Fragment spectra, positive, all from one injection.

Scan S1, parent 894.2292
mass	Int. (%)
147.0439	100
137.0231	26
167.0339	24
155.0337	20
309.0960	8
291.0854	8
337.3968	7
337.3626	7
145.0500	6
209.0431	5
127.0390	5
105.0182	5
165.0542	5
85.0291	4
Fragments with one fitting formula: 155.0337 C7H7O4+, 127.0390 C6H7O3+. tR 4.8 min.

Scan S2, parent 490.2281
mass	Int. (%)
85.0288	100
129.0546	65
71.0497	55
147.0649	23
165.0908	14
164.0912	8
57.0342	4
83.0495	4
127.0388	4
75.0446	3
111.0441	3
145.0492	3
[M+NH4]+ of C22H32O11; a weak lead is Eugenol rutinoside, C=CCc1ccc(OC2OC(COC3OC(C)C(O)C(O)C3O)C(O)C(O)C2O)c(OC)c1 or something close to it. tR 4.8 min.
Assigned peaks: 57.0342: C3H5O+; 71.0497: C4H7O+; 85.0288: C4H5O2+; 129.0546: C6H9O3+; 147.0649: C6H11O4+; 164.0912: C6H14NO4+; 165.0908: C10H13O2+
Structure candidates for C22H32O11 [M+NH4]+, most likely first: 0.35 Eugenol rutinoside, C=CCc1ccc(OC2OC(COC3OC(C)C(O)C(O)C3O)C(O)C(O)C2O)c(OC)c1; 0.65 none of these

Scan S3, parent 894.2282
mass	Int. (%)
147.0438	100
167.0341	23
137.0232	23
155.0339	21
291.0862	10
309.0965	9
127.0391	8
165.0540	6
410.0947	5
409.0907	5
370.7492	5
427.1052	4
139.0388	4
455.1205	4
Fragments with one fitting formula: 155.0339 C7H7O4+, 127.0391 C6H7O3+. tR 4.8 min.

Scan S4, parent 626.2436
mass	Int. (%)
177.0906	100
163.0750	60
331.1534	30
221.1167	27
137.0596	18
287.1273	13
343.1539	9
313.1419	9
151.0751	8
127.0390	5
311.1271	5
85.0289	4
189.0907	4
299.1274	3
Likely formula C29H36O14 ([M+NH4]+, ion C29H40NO14+). tR 5.0 min.
Assigned peaks: 85.0289: C4H5O2+; 127.0390: C6H7O3+; 137.0596: C8H9O2+; 151.0751: C9H11O2+; 163.0750: C10H11O2+; 177.0906: C11H13O2+; 221.1167: C13H17O3+; 287.1273: C17H19O4+; 311.1271: C19H19O4+; 331.1534: C19H23O5+; 343.1539: C20H23O5+
Structure candidates for C29H36O14 [M+NH4]+, most likely first: 0.19 COc1cc(C2Oc3c(OC)cc(CCCO)cc3C2COC2OC(COC(=O)CC(=O)O)C(O)C(O)C2O)ccc1O (in silico); 0.81 none of these

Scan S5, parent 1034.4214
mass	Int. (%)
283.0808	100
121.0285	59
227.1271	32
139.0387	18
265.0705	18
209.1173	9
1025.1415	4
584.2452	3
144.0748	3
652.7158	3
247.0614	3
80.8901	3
Likely formula C25H32O11 ([2M+NH4]+, ion C50H68NO22+). This ion alone may not settle the call. tR 5.0 min.
Assigned peaks: 121.0285: C7H5O2+; 139.0387: C7H7O3+; 209.1173: C12H17O3+; 227.1271: C12H19O4+; 265.0705: C13H13O6+; 283.0808: C13H15O7+

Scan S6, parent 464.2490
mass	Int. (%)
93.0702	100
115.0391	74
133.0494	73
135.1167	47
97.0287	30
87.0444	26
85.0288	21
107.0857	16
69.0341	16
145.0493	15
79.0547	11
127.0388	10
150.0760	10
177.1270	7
[M+NH4]+ of C21H34O10; a weak lead is CC1(C)C2C=C(COC3OC(COC4OCC(O)(CO)C4O)C(O)C(O)C3O)CC1C2 or something close to it. Class: Prenol lipids. tR 5.1 min.
Assigned peaks: 69.0341: C4H5O+; 79.0547: C6H7+; 85.0288: C4H5O2+; 87.0444: C4H7O2+; 93.0702: C7H9+; 97.0287: C5H5O2+; 107.0857: C8H11+; 115.0391: C5H7O3+; 127.0388: C6H7O3+; 133.0494: C5H9O4+; 135.1167: C10H15+; 145.0493: C6H9O4+; 150.0760: C5H12NO4+; 177.1270: C12H17O+
Structure candidates for C21H34O10 [M+NH4]+, most likely first: 0.07 CC1(C)C2CC=C(COC3OC(COC4OCC(O)(CO)C4O)C(O)C(O)C3O)C1C2; 0.06 CC1(C)C2CC=C(COC3OC(COC4OC(CO)C(O)C4O)C(O)C(O)C3O)C1C2; 0.06 CC1(C)C2C=C(COC3OC(COC4OCC(O)(CO)C4O)C(O)C(O)C3O)CC1C2; 0.05 CC1(C)C2CC=C(COC3OC(COC4OCC(O)C(O)C4O)C(O)C(O)C3O)C1C2; 0.76 none of these

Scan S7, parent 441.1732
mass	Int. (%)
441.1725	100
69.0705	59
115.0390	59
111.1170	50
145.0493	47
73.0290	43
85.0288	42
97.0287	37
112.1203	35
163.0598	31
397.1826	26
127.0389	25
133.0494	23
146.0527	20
Likely formula C19H30O10 ([M+Na]+, ion C19H30NaO10+). This scan alone may not settle the call. tR 5.1 min.
Assigned peaks: 69.0705: C5H9+; 73.0290: C3H5O2+; 85.0288: C4H5O2+; 97.0287: C5H5O2+; 111.1170: C8H15+; 115.0390: C5H7O3+; 127.0389: C6H7O3+; 133.0494: C5H9O4+; 145.0493: C6H9O4+; 163.0598: C6H11O5+; 397.1826: C18H30NaO8+ loss of CO2; 441.1725: C19H30NaO10+ precursor
Structure candidates for C19H30O10 [M+Na]+, most likely first: 0.15 CC(C)C1=CC(OC2OC(COC(=O)CC(=O)O)C(O)C(O)C2O)C(C)(O)CC1; 0.04 C=CC(C)(O)CCC=C(C)COC1OC(COC(=O)CC(=O)O)C(O)C(O)C1O (in silico); 0.81 none of these

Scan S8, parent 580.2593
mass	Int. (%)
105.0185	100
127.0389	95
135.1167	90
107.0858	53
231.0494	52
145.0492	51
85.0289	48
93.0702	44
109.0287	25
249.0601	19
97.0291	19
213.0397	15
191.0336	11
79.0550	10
Likely formula C25H38O14 ([M+NH4]+, ion C25H42NO14+). Class: Prenol lipids. tR 5.2 min.
Assigned peaks: 79.0550: C6H7+; 85.0289: C4H5O2+; 93.0702: C7H9+; 97.0291: C5H5O2+; 105.0185: C3H5O4+; 107.0858: C8H11+; 109.0287: C6H5O2+; 127.0389: C6H7O3+; 135.1167: C10H15+; 145.0492: C6H9O4+; 191.0336: C10H7O4+; 213.0397: C9H9O6+; 231.0494: C9H11O7+; 249.0601: C9H13O8+

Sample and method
Organism: Plectranthus bipinnatus
MS platform: Orbitrap Fusion
Setting: botanical garden, adult live plants
Material: stem
Title: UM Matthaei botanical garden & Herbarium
